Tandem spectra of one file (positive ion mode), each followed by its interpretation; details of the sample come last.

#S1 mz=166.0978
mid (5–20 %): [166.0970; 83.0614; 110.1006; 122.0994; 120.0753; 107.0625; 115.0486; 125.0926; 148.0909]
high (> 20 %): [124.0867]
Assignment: Losses from the precursor: C2H2O to 124.0867. Candidate ion formulas, none certain: C8H12N3O+ (score 0.60, explains 43%). The first would be C8H11N3O as [M+H]+. If C8H12N3O+: fragment formulas: 124.0867 C6H10N3+, 83.0614 C4H7N2+. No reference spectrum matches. RT 5.6 min.

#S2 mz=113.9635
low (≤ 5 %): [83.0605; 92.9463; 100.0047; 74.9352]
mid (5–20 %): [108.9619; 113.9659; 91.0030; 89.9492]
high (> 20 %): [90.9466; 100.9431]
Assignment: Likely inorganic or metal-containing ion. (p = 0.80). RT 4.3 min.

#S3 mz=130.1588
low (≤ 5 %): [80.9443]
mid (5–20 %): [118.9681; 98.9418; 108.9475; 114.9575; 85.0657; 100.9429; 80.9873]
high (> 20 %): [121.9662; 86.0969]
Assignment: Ion formula C8H20N+; adduct and structure open. Much of the strong signal is not assigned to this ion. RT 4.5 min.

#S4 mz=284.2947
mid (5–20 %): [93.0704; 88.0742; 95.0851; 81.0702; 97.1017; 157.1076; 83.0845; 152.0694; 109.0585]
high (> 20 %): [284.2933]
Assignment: Ion formula probably C18H38NO+. RT 4.3 min.

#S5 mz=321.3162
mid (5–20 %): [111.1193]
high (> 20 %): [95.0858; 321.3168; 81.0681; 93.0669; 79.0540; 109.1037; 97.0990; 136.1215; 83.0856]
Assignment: By mass alone: 95.0858 C7H11+, 83.0856 C6H11+. No formula scored well. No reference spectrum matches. RT 4.6 min.

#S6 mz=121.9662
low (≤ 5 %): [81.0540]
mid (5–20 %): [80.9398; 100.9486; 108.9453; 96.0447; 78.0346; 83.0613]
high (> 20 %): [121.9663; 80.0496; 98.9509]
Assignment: No formula scored well. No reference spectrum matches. RT 5.3 min.

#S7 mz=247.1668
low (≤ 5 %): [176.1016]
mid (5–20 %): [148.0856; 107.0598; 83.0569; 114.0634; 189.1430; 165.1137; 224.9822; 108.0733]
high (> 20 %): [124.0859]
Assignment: Ion formula probably C12H19N6+. A better scan would help confirm this. (p = 0.73). RT 5.5 min.
Peak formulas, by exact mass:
107.0598 = C6H7N2+
124.0859 = C6H10N3+
148.0856 = C8H10N3+ (C4H9N3 lost)
165.1137 = C8H13N4+ (C4H6N2 lost)

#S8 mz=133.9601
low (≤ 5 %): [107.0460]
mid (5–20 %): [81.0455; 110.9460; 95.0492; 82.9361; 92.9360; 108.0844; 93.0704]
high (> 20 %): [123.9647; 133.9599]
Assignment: No formula scored well. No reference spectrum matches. RT 4.8 min.

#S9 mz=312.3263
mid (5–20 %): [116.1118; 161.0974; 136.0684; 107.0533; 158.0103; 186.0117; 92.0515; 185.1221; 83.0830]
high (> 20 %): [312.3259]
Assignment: No formula scored well. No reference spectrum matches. RT 4.6 min.

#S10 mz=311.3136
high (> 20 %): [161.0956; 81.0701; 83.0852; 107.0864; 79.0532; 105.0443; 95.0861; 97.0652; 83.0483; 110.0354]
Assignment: By mass alone: 107.0864 C8H11+, 95.0861 C7H11+, 83.0852 C6H11+, 81.0701 C6H9+. No formula scored well. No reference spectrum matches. RT 4.4 min.

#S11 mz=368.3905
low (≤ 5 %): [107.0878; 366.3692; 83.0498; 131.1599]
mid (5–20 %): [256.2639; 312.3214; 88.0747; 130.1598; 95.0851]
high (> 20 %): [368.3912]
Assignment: By mass alone: 130.1598 C8H20N+, 88.0747 C4H10NO+. No formula scored well. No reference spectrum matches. RT 5.0 min.

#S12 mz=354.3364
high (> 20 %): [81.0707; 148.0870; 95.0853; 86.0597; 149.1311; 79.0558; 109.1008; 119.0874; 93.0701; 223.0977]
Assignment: Ion formula C22H44NO2+; adduct and structure open. A better scan would help confirm this. RT 4.3 min.

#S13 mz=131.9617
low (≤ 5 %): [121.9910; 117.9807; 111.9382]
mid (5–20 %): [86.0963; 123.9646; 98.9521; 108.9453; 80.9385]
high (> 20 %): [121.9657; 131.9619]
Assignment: Likely inorganic or metal-containing ion. A better scan would help confirm this. (p = 0.78). RT 5.6 min.

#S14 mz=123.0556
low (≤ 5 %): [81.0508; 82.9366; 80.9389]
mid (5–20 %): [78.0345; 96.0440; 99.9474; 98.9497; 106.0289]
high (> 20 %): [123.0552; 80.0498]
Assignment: [M+H]+ of C6H6N2O, probably Nicotinamide, NC(=O)c1cccnc1. Likely class: Pyridines and derivatives. A better scan would help confirm this. (p = 0.89). RT 4.2 min.
Possible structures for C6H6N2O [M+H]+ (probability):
Nicotinamide, NC(=O)c1cccnc1 (89%)
something else (11%)
Peak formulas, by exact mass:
78.0345 = C5H4N+ (CH3NO lost)
80.0498 = C5H6N+ (HNCO lost)
96.0440 = C5H6NO+ (HCN lost)
106.0289 = C6H4NO+ (NH3 lost)
123.0552 = C6H7N2O+ precursor

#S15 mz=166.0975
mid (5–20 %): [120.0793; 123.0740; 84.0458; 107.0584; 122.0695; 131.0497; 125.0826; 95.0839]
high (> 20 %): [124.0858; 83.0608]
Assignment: Ion formula probably C8H12N3O+. (p = 0.67). RT 5.1 min.
Peak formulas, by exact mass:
83.0608 = C4H7N2+ (C4H5NO lost)
84.0458 = C4H6NO+ (C4H6N2 lost)
95.0839 = C7H11+ (CHN3O lost)
124.0858 = C6H10N3+ (C2H2O lost)

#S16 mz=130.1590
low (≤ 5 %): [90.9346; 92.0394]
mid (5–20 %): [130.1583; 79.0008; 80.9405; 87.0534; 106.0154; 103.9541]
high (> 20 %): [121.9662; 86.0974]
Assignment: Ion formula C8H20N+; adduct and structure open. Much of the strong signal is not assigned to this ion. RT 5.7 min.

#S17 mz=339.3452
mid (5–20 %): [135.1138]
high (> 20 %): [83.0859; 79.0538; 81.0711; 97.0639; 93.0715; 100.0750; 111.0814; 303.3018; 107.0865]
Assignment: By mass alone: 107.0865 C8H11+, 93.0715 C7H9+, 83.0859 C6H11+, 81.0711 C6H9+. Candidate ion formulas, none certain: C20H43N4+ (score 0.32, explains 66%). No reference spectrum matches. RT 5.1 min.

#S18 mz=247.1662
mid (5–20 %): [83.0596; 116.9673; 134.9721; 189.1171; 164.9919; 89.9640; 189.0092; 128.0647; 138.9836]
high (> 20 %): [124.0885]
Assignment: The ion at 124.0885 would be the monomer if this is a proton-bound dimer. No formula scored well. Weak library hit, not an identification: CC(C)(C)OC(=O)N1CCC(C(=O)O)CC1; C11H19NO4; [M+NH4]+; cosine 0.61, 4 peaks. RT 4.3 min.

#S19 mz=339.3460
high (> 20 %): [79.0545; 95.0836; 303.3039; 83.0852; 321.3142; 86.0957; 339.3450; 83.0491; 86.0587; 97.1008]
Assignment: By mass alone: 97.1008 C7H13+, 86.0957 C5H12N+, 86.0587 C4H8NO+, 83.0852 C6H11+, 79.0545 C6H7+. No formula scored well. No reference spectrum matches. RT 5.6 min.

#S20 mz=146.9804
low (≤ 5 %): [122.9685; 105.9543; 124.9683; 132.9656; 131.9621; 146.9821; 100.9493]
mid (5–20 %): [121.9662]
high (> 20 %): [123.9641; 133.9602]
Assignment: Likely inorganic or metal-containing ion. (p = 0.80). RT 5.3 min.

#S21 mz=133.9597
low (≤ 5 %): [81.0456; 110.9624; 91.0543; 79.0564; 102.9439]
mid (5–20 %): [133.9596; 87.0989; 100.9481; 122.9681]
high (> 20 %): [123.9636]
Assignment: Likely inorganic or metal-containing ion. (p = 0.80). RT 5.4 min.

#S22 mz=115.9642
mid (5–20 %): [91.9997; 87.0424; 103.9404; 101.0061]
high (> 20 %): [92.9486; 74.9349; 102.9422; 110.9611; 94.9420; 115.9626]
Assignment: Likely inorganic or metal-containing ion. (p = 0.80). RT 4.4 min.

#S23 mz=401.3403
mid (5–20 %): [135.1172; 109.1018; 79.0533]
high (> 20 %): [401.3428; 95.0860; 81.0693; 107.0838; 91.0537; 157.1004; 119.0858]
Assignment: Likely formula C27H44O2 ([M+H]+, ion C27H45O2+). (p = 0.84). RT 4.5 min.
Possible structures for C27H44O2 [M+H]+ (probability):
CC(C)CCCC(C)C1CCC2C3CC(O)C4CC(=O)C=CC4(C)C3CCC12C (12%)
alfacalcidol, C=C1C(=CC=C2CCCC3(C)C2CCC3C(C)CCCC(C)C)CC(O)CC1O (11%)
7-alpha-hydroxy-4-cholesten-3-one, CC(C)CCCC(C)C1CCC2C3C(O)CC4=CC(=O)CCC4(C)C3CCC12C (10%)
something else (67%)
Peak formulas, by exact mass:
79.0533 = C6H7+
81.0693 = C6H9+
91.0537 = C7H7+
95.0860 = C7H11+
109.1018 = C8H13+
119.0858 = C9H11+
135.1172 = C10H15+
157.1004 = C12H13+
401.3428 = C27H45O2+ precursor

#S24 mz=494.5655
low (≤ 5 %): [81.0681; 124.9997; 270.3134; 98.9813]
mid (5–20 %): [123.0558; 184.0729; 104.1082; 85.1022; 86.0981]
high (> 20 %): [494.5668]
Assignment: By mass alone: 104.1082 C5H14NO+, 85.1022 C6H13+. No formula scored well. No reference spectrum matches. RT 4.7 min.

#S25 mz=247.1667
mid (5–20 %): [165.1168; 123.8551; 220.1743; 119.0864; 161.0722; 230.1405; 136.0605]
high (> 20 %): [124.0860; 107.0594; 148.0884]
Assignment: Ion formula probably C12H19N6+. (p = 0.74). RT 4.9 min.
Peak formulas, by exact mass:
107.0594 = C6H7N2+
124.0860 = C6H10N3+
136.0605 = C5H6N5+
148.0884 = C8H10N3+ (C4H9N3 lost)
230.1405 = C12H16N5+ (NH3 lost)

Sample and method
Organism or sample type: Mus musculus
Mass spectrometer: maXis
Health: uninfected control
Material: heart tissue
Study: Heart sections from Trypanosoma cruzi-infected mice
